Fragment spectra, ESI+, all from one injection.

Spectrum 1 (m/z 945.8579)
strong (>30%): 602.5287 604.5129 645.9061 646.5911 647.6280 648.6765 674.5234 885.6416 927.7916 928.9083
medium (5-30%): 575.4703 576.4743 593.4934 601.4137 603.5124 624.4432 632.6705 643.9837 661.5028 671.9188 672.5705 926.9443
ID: Best ion formula, uncertain: C59H113N2O6+. This ion alone may not settle the call. tR 28.5 min.

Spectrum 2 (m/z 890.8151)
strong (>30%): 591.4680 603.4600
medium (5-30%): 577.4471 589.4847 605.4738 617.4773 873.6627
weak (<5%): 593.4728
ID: The ion is C56H108NO6+. A better scan would help confirm this. Some main peaks are unassigned, so the spectrum may be mixed. tR 28.4 min.

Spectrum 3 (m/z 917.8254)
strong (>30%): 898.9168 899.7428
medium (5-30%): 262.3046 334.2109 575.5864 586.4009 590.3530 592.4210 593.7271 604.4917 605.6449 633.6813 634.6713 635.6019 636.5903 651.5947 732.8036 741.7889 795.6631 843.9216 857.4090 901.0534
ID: Best ion formula, uncertain: C57H109N2O6+. A better scan would help confirm this. Some main peaks are unassigned, so the spectrum may be mixed. tR 28.1 min.

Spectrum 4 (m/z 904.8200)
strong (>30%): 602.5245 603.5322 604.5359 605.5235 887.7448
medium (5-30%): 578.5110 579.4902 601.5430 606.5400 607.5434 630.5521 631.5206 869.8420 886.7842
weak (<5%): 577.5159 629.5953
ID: The ion is C57H108NO6+. The selected precursor is its M+2 isotope peak. tR 28.2 min.

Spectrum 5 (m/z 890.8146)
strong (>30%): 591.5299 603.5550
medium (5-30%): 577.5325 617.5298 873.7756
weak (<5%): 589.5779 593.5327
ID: The ion is C56H108NO6+. tR 28.2 min.

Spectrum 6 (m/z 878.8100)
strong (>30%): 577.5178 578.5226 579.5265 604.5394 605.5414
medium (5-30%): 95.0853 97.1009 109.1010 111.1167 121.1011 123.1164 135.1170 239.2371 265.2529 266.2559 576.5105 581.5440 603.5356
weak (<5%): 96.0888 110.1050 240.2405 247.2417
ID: Best ion formula, uncertain: C55H106NO6+. The selected precursor is its M+2 isotope peak. tR 28.2 min.

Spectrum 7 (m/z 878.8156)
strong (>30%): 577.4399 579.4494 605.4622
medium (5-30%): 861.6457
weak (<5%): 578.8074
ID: Best ion formula, uncertain: C55H108NO6+. Some main peaks are unassigned, so the spectrum may be mixed. tR 28.6 min.

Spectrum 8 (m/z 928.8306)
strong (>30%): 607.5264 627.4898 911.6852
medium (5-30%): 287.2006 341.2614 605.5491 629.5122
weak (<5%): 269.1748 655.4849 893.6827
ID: Best ion formula, uncertain: C59H110NO6+. A better scan would help confirm this. tR 28.5 min.

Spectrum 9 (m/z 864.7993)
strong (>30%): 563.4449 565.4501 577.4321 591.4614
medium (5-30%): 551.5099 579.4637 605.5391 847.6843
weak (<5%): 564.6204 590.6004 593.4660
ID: Best ion formula, uncertain: C54H106NO6+. Some main peaks are unassigned, so the spectrum may be mixed. tR 28.4 min.

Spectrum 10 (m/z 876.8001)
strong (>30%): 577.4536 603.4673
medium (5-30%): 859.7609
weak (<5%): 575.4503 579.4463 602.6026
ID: The ion is C55H106NO6+. A better scan would help confirm this. Some main peaks are unassigned, so the spectrum may be mixed. tR 28.5 min.

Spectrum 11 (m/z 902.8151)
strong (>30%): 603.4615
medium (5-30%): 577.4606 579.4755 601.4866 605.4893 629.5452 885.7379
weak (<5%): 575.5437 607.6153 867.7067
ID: Best ion formula, uncertain: C57H108NO6+. A better scan would help confirm this. Some main peaks are unassigned, so the spectrum may be mixed. tR 28.4 min.

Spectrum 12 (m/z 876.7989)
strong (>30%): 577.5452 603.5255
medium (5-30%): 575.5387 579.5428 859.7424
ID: Best ion formula, uncertain: C55H106NO6+. tR 28.2 min.
Assigned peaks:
- 575.5387: C38H71O3+

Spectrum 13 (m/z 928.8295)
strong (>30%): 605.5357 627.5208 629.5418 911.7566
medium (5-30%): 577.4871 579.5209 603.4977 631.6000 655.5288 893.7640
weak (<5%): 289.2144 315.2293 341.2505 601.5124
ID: Best ion formula, uncertain: C59H110NO6+. tR 28.3 min.

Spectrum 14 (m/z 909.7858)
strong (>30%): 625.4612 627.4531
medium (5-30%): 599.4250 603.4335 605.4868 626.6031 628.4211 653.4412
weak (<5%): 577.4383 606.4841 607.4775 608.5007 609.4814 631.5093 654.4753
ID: The ion is C57H106NaO6+. A better scan would help confirm this. Some main peaks are unassigned, so the spectrum may be mixed. tR 28.5 min.

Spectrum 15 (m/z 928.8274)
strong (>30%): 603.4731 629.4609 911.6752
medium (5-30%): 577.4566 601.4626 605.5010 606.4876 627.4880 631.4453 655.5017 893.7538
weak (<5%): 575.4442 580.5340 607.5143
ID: The ion is C59H110NO6+. A better scan would help confirm this. Some main peaks are unassigned, so the spectrum may be mixed. tR 28.1 min.

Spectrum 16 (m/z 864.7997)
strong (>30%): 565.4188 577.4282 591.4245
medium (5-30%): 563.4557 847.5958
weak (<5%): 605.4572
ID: Best ion formula, uncertain: C54H106NO6+. A better scan would help confirm this. Some main peaks are unassigned, so the spectrum may be mixed. tR 28.2 min.

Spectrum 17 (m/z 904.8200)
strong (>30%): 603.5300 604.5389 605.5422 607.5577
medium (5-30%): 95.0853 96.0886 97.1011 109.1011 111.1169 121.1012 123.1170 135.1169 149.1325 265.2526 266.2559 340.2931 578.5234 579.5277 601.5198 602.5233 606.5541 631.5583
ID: Best ion formula, uncertain: C57H108NO6+. The selected precursor is its M+2 isotope peak. tR 28.2 min.

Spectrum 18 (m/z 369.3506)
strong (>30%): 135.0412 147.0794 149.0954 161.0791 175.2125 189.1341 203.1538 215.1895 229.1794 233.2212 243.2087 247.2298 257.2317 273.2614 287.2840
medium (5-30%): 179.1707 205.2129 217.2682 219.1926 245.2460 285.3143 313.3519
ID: Best ion formula, uncertain: C27H45+. A better scan would help confirm this. Some main peaks are unassigned, so the spectrum may be mixed. tR 28.3 min.

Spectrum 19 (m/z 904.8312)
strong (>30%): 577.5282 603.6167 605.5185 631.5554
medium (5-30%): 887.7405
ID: Best ion formula, uncertain: C57H110NO6+. tR 28.5 min.

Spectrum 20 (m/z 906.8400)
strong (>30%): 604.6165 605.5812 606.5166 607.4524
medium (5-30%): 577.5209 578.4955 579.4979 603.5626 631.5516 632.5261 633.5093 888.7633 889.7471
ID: Best ion formula, uncertain: C57H110NO6+. The selected precursor is its M+2 isotope peak. tR 28.5 min.

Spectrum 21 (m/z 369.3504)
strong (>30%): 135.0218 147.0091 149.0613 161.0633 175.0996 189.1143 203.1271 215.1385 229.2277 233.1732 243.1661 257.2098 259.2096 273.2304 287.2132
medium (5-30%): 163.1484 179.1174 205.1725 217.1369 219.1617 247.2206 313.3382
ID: The ion is C27H45+. A better scan would help confirm this. Some main peaks are unassigned, so the spectrum may be mixed. tR 28.1 min.

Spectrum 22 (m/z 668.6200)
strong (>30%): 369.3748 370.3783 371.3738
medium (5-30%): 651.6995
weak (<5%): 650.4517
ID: Best ion formula, uncertain: C41H82NO5+. A better scan would help confirm this. tR 28.3 min.

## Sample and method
Organism or sample type: Homo sapiens
Instrument: LTQ Velos ETD
Preparation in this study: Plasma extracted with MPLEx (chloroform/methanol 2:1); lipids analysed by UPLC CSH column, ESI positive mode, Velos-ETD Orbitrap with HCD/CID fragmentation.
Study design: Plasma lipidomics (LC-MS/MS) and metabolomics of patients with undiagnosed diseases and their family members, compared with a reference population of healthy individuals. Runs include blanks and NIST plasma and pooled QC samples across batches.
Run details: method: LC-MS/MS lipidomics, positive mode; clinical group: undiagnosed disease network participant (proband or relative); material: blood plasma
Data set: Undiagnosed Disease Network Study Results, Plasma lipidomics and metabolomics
